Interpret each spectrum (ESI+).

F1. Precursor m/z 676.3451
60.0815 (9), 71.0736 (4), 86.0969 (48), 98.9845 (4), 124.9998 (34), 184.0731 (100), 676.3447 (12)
Low-mass fragments fit 86.0969 C5H12N+. Tentative formulas, best first: C32H55NO12P+ (score 0.17, explains 89%). Collision energy 27.5.

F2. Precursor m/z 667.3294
55.0550 (3, C4H7+), 57.0342 (2, C3H5O+), 61.0292 (5, C2H5O2+), 67.0548 (6, C5H7+), 69.0342 (3, C4H5O+), 69.0705 (2, C5H9+), 73.0290 (3, C3H5O2+), 79.0547 (5, C6H7+), 81.0339 (4, C5H5O+), 81.0704 (5, C6H9+), 83.0497 (2, C5H7O+), 85.0289 (7, C4H5O2+), 91.0394 (3, C3H7O3+), 91.0546 (5, C7H7+), 92.0877 (3), 93.0701 (7, C7H9+), 95.0493 (3, C6H7O+), 95.0858 (3, C7H11+), 97.0288 (4, C5H5O2+), 97.0651 (2, C6H9O+), 105.0336 (3, C7H5O+), 105.0701 (4, C8H9+), 107.0857 (6, C8H11+), 109.0289 (2, C6H5O2+), 109.1016 (2, C8H13+), 119.0855 (3, C9H11+), 121.1015 (2, C9H13+), 127.0392 (2, C6H7O3+), 133.1015 (2, C10H13+), 135.1167 (8, C10H15+), 145.1014 (3, C11H13+), 243.0842 (3, C9H16NaO6+), 251.1256 (2, C12H20NaO4+), 439.1934 (14, C20H32NaO9+), 469.2037 (7, C21H34NaO10+), 667.3282 (100, precursor)
C32H52NaO13+; most likely C32H52O13 as [M+Na]+. No structure assigned. Collision energy 27.5.

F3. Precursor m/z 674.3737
55.0550 (30, C4H7+), 57.0343 (26, C3H5O+), 67.0549 (51, C5H7+), 69.0706 (17, C5H9+), 79.0547 (60, C6H7+), 81.0340 (83, C5H5O+), 81.0704 (61, C6H9+), 83.0496 (42, C5H7O+), 83.0860 (24, C6H11+), 85.0288 (23, C4H5O2+), 91.0546 (89, C7H7+), 93.0702 (54, C7H9+), 95.0494 (43, C6H7O+), 95.0859 (21, C7H11+), 97.0290 (11, C5H5O2+), 105.0341 (15, C7H5O+), 105.0701 (59, C8H9+), 107.0493 (27, C7H7O+), 107.0859 (17, C8H11+), 109.0651 (12, C7H9O+), 119.0855 (35, C9H11+), 121.1013 (11, C9H13+), 129.0698 (27, C10H9+), 131.0855 (23, C10H11+), 133.1011 (40, C10H13+), 145.1010 (14, C11H13+), 147.1165 (25, C11H15+), 149.0962 (13, C10H13O+), 157.1013 (25, C12H13+), 175.1117 (23, C12H15O+), 193.1221 (42, C12H17O2+), 211.1323 (23, C12H19O3+), 267.1584 (73, C15H23O4+), 285.1680 (19), 459.2733 (100), 477.2833 (71)
C33H56NO13+; most likely C33H52O13 as [M+NH4]+. No structure assigned. Collision energy 27.5.

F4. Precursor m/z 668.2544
69.0341 (6, C4H5O+), 79.0547 (5, C6H7+), 81.0340 (14, C5H5O+), 85.0288 (8, C4H5O2+), 95.0495 (5, C6H7O+), 97.0286 (9, C5H5O2+), 105.0337 (100, C7H5O+), 109.0286 (9, C6H5O2+), 121.0284 (7, C7H5O2+), 123.0440 (10, C7H7O2+), 127.0389 (7, C6H7O3+), 249.0751 (22, C13H13O5+), 267.0856 (21, C13H15O6+)
Best ion formula, uncertain: C31H42NO15+. Collision energy 27.5.

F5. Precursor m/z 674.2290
97.0287 (9, C5H5O2+), 119.0492 (16, C8H7O+), 147.0439 (100, C9H7O2+), 351.1068 (8, C17H19O8+)
Tentatively CC(=O)OCC1OC(CO)(OC2OC(COC(C)=O)C(OC(C)=O)C(OC(C)=O)C2O)C(OC(=O)C=Cc2ccc(O)cc2)C1O or a related isomer (C29H36O17, [M+NH4]+). Likely class: Carboxylic acids and derivatives. Collision energy 27.5.

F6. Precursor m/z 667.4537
55.0550 (1, C4H7+), 58.8933 (1), 67.0549 (5, C5H7+), 79.0546 (2, C6H7+), 81.0704 (5, C6H9+), 83.0857 (1, C6H11+), 91.0546 (1, C7H7+), 92.0870 (1), 92.0919 (2), 93.0702 (3, C7H9+), 95.0859 (5, C7H11+), 105.0704 (2, C8H9+), 109.1018 (1, C8H13+), 119.0851 (1, C9H11+), 135.1166 (1, C10H15+), 333.2034 (8, C18H30NaO4+), 389.2301 (4, C21H34NaO5+), 488.9911 (1), 552.7503 (1), 667.4532 (100, precursor)
Best ion formula, uncertain: C39H64NaO7+. Collision energy 27.5.

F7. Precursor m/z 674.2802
67.0549 (5, C5H7+), 69.0341 (8, C4H5O+), 79.0547 (10, C6H7+), 81.0339 (18, C5H5O+), 81.0704 (7, C6H9+), 85.0289 (11, C4H5O2+), 91.0546 (5, C7H7+), 93.0702 (7, C7H9+), 95.0494 (9, C6H7O+), 97.0287 (9, C5H5O2+), 105.0337 (100, C7H5O+), 105.0700 (4, C8H9+), 107.0492 (5, C7H7O+), 109.0285 (7, C6H5O2+), 123.0440 (11, C7H7O2+), 127.0390 (5, C6H7O3+), 151.0751 (4, C9H11O2+), 161.0593 (6, C10H9O2+), 167.0700 (17, C9H11O3+), 177.0907 (7, C11H13O2+), 181.0856 (9, C10H13O3+), 189.0904 (8, C12H13O2+), 249.0746 (8), 267.0857 (9, C13H15O6+), 361.1637 (36, C20H25O6+), 477.2837 (11)
Best ion formula, uncertain: C34H44NO13+. Collision energy 27.5.

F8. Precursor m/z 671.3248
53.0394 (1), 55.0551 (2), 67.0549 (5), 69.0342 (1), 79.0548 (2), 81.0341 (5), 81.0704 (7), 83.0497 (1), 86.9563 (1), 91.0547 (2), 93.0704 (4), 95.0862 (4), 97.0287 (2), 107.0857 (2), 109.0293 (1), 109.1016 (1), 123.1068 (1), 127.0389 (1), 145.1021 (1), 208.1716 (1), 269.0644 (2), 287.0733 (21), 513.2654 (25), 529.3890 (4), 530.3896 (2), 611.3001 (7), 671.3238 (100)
Low-mass fragments fit 109.1016 C8H13+, 107.0857 C8H11+, 97.0287 C5H5O2+, 95.0862 C7H11+, 93.0704 C7H9+, 91.0547 C7H7+, 81.0704 C6H9+, 81.0341 C5H5O+, 79.0548 C6H7+, 67.0549 C5H7+. Collision energy 27.5.

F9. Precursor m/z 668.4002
79.0547 (12, C6H7+), 81.0704 (19, C6H9+), 93.0703 (23, C7H9+), 95.0858 (23, C7H11+), 105.0337 (33, C7H5O+), 105.0701 (25, C8H9+), 107.0857 (31, C8H11+), 109.1014 (30, C8H13+), 119.0856 (33, C9H11+), 121.1012 (37, C9H13+), 131.0854 (19, C10H11+), 133.1010 (31, C10H13+), 135.1167 (16, C10H15+), 143.0853 (16, C11H11+), 145.1010 (35, C11H13+), 147.1168 (23, C11H15+), 157.1011 (29, C12H13+), 159.1166 (25, C12H15+), 161.1323 (22, C12H17+), 171.1166 (22, C13H15+), 173.1322 (25, C13H17+), 175.1475 (12, C13H19+), 183.1165 (13, C14H15+), 185.1322 (37, C14H17+), 187.1479 (29, C14H19+), 189.1634 (11, C14H21+), 197.1324 (10, C15H17+), 199.1478 (20, C15H19+), 203.1429 (15, C14H19O+), 375.2679 (11), 393.2779 (37), 411.2883 (60, C27H39O3+), 429.2991 (14, C27H41O4+), 453.2966 (11), 471.3096 (100, C29H43O5+), 489.3198 (16, C29H45O6+)
C35H58NO11+; most likely C35H54O11 as [M+NH4]+. No structure assigned. Collision energy 27.5.

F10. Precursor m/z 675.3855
53.0393 (4, C4H5+), 55.0550 (39, C4H7+), 57.0707 (10, C4H9+), 67.0549 (11, C5H7+), 69.0705 (35, C5H9+), 71.0860 (7, C5H11+), 79.0546 (12, C6H7+), 81.0340 (70, C5H5O+), 81.0704 (11, C6H9+), 83.0860 (31, C6H11+), 86.0968 (8), 91.0547 (13, C7H7+), 92.0918 (8), 93.0702 (8, C7H9+), 95.0493 (18, C6H7O+), 95.0857 (5, C7H11+), 97.1014 (14, C7H13+), 98.9845 (7, H4O4P+), 105.0703 (10, C8H9+), 107.0493 (4, C7H7O+), 119.0854 (12, C9H11+), 121.1013 (4, C9H13+), 124.9997 (7, C2H6O4P+), 129.0698 (9, C10H9+), 131.0853 (6, C10H11+), 133.1007 (5, C10H13+), 147.1163 (6, C11H15+), 157.1010 (7, C12H13+), 175.1111 (6, C12H15O+), 184.0731 (18, C9H12O4+•), 193.1219 (11, C12H17O2+), 503.3719 (100, C31H51O5+)
Best ion formula, uncertain: C34H60O11P+. Collision energy 27.5.

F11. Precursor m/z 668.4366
67.0549 (30, C5H7+), 69.0705 (15, C5H9+), 81.0340 (21, C5H5O+), 81.0704 (38, C6H9+), 85.0290 (21, C4H5O2+), 91.0545 (15, C7H7+), 93.0702 (30, C7H9+), 95.0859 (54, C7H11+), 105.0701 (41, C8H9+), 107.0858 (53, C8H11+), 109.1013 (45, C8H13+), 119.0856 (54, C9H11+), 121.1012 (37, C9H13+), 131.0855 (23, C10H11+), 133.1012 (44, C10H13+), 135.1166 (16, C10H15+), 145.1010 (32, C11H13+), 147.1166 (35, C11H15+), 149.1326 (23, C11H17+), 159.1166 (21, C12H15+), 161.1324 (28, C12H17+), 163.1480 (31, C12H19+), 173.1318 (31, C13H17+), 175.1480 (27, C13H19+), 177.1638 (19, C13H21+), 187.1481 (37, C14H19+), 189.1636 (27, C14H21+), 191.1429 (42, C13H19O+), 201.1638 (16, C15H21+), 203.1792 (100, C15H23+), 221.1534 (20, C14H21O2+), 407.3308 (18), 421.2590 (15, C24H37O6+), 425.3409 (76, C29H45O2+), 453.3364 (29), 471.3454 (14)
C36H62NO10+; most likely C36H58O10 as [M+NH4]+. No structure assigned. Likely class: Prenol lipids. Collision energy 27.5.
Ranked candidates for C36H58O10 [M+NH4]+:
  Pedunculoside, CC1CCC2(C(=O)OC3OC(CO)C(O)C(O)C3O)CCC3(C)C(=CCC4C5(C)CCC(O)C(C)(CO)C5CCC43C)C2C1(C)O, p=0.12
  CC1(C)CCC2(C(=O)OC3OC(CO)C(O)C(O)C3O)CCC3(C)C(=CCC4C5(C)CC(O)C(O)C(C)(C)C5CCC43C)C2C1O, p=0.07
  CC1(C)CCC2(C(=O)O)CCC3(C)C(=CCC4C5(C)CC(O)C(OC6OC(CO)C(O)C(O)C6O)C(C)(CO)C5CCC43C)C2C1, p=0.06
  something else, p=0.75

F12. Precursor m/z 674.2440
69.0341 (7, C4H5O+), 79.0547 (5, C6H7+), 81.0340 (16, C5H5O+), 85.0288 (8, C4H5O2+), 91.0546 (4, C7H7+), 95.0495 (5, C6H7O+), 97.0286 (9, C5H5O2+), 105.0337 (100, C7H5O+), 109.0285 (9, C6H5O2+), 123.0440 (10, C7H7O2+), 127.0389 (6, C6H7O3+), 249.0751 (20, C13H13O5+), 267.0856 (18, C13H15O6+)
C33H40NO14+; most likely C33H36O14 as [M+NH4]+. No structure assigned. Collision energy 27.5.

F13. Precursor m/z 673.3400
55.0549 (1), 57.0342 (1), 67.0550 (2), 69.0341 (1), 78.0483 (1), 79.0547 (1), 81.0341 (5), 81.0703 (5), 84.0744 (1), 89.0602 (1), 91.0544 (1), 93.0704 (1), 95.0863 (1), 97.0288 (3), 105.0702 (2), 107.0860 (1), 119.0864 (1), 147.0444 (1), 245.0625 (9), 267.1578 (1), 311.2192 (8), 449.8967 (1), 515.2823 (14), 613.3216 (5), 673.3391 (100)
Mass differences fit C2H4O2 to 613.3216. Low-mass fragments fit 107.0860 C8H11+, 105.0702 C8H9+, 97.0288 C5H5O2+, 95.0863 C7H11+, 93.0704 C7H9+, 91.0544 C7H7+, 89.0602 C4H9O2+, 81.0703 C6H9+, 81.0341 C5H5O+, 79.0547 C6H7+, 69.0341 C4H5O+. Tentative formulas, best first: C31H54NaO14+ (score 0.20, explains 83%). Collision energy 27.5.

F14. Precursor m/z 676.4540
60.0815 (7, C3H10N+), 86.0969 (49, C5H12N+), 124.9998 (31, C2H6O4P+), 184.0730 (100, C5H15NO4P+), 676.4538 (14, precursor)
Best ion formula, uncertain: C35H67NO9P+. Collision energy 27.5.

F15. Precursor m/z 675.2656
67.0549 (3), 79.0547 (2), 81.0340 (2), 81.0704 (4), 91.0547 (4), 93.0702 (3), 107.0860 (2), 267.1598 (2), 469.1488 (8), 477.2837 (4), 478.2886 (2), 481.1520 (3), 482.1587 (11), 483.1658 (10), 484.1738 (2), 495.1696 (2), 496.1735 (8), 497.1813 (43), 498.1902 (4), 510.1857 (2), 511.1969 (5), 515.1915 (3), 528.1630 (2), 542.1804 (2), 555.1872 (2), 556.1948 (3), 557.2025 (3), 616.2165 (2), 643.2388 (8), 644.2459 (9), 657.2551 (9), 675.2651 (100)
Mass differences fit H2O to 657.2551, CH4O to 643.2388. Tentative formulas, best first: C34H43O14+ (score 0.82, explains 97%). The first would be C34H42O14 as [M+H]+. Under C34H43O14+: fragment formulas: 657.2551 C34H41O13+, 643.2388 C33H39O13+, 557.2025 C29H33O11+, 555.1872 C29H31O11+, 515.1915 C27H31O10+, 511.1969 C28H31O9+, 497.1813 C27H29O9+, 495.1696 C20H31O14+, 483.1658 C26H27O9+, 469.1488 C25H25O9+, 267.1598 C15H23O4+, 107.0860 C8H11+, 93.0702 C7H9+, 91.0547 C7H7+, 81.0704 C6H9+, 81.0340 C5H5O+, 79.0547 C6H7+, 67.0549 C5H7+. Collision energy 27.5.

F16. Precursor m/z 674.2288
81.0340 (8, C5H5O+), 91.0546 (6, C7H7+), 109.0287 (8, C6H5O2+), 119.0492 (18, C8H7O+), 127.0389 (5, C6H7O3+), 147.0439 (100, C9H7O2+), 169.0493 (19, C8H9O4+), 315.0858 (9, C17H15O6+), 435.1277 (4, C21H23O10+)
Tentatively CC(=O)OCC1OC(CO)(OC2OC(COC(C)=O)C(OC(C)=O)C(OC(C)=O)C2O)C(OC(=O)C=Cc2ccc(O)cc2)C1O or a related isomer (C29H36O17, [M+NH4]+). Likely class: Carboxylic acids and derivatives. Collision energy 27.5.

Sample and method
Species named by the depositors: Prunus persica
Acquired on: Q Exactive
Study: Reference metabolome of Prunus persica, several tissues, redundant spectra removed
